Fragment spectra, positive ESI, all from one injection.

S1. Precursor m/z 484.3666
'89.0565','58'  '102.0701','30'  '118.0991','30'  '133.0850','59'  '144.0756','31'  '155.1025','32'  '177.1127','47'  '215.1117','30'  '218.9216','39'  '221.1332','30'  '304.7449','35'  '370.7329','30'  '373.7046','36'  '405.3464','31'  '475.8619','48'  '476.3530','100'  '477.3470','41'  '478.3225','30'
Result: Low-mass fragments fit 144.0756 C5H10N3O2+. No confident formula. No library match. Eluted at 462 s.

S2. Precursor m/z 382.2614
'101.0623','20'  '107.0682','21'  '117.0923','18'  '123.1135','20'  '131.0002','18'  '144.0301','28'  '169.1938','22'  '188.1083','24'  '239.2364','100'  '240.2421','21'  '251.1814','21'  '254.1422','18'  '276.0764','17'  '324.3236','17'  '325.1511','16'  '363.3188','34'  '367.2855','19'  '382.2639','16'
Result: Low-mass fragments fit 169.1938 C12H25+, 117.0923 C6H13O2+. No confident formula. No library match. Eluted at 423 s.

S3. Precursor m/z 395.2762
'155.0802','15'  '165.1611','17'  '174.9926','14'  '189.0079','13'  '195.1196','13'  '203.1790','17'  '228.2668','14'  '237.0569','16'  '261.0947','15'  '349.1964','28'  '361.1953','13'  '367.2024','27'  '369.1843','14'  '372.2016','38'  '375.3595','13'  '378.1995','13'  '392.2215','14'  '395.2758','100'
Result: Tentative composition C21H40NaO5+. This ion alone may not settle the call. Much of the strong signal is not assigned to this ion. Eluted at 472 s.

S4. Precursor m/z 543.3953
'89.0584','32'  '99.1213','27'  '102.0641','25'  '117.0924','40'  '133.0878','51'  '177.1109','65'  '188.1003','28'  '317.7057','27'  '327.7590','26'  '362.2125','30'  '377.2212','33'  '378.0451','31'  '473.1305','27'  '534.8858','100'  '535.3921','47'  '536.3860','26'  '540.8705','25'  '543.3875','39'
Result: Low-mass fragments fit 117.0924 C6H13O2+, 89.0584 C4H9O2+. No confident formula. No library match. Eluted at 439 s.

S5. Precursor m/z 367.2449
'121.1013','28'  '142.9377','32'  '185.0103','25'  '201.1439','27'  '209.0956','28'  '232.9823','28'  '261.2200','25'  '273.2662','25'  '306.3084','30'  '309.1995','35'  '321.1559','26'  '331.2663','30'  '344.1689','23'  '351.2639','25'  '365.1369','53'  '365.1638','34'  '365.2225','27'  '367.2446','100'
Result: Mass differences fit HCl to 331.2663. Low-mass fragments fit 121.1013 C9H13+. No confident formula. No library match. Eluted at 433 s.

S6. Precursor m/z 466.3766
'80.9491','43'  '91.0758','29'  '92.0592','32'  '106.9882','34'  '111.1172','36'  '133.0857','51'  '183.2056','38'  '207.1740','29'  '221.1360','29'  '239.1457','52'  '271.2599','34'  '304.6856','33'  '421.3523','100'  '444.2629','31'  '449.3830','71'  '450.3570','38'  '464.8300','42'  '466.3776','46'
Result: Mass differences fit CH3NO to 421.3523. Tentative composition C24H52NO7+. The call may need more than this one scan. Much of the strong signal is not assigned to this ion. Eluted at 467 s.

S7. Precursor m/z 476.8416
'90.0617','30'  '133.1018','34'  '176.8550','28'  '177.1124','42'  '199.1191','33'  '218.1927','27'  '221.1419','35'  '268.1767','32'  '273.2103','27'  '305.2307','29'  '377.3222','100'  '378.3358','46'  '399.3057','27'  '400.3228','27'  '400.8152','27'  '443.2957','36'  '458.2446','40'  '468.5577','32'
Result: Low-mass fragments fit 133.1018 C10H13+. No confident formula. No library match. Eluted at 404 s.

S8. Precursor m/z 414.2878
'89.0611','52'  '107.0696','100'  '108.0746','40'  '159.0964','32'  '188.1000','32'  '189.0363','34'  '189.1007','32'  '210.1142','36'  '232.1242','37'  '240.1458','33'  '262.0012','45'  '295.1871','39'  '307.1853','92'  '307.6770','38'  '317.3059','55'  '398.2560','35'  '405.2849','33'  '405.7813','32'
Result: Low-mass fragments fit 107.0696 C4H11O3+. No confident formula. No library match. Eluted at 445 s.

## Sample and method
Organism or sample type: Homo sapiens
MS platform: maXis
Treatment: personal products resumed
Clinical group: healthy
Method: C18 positive ESI, maXis Q-TOF
Time: week 9
Material: skin swab, Arm
Data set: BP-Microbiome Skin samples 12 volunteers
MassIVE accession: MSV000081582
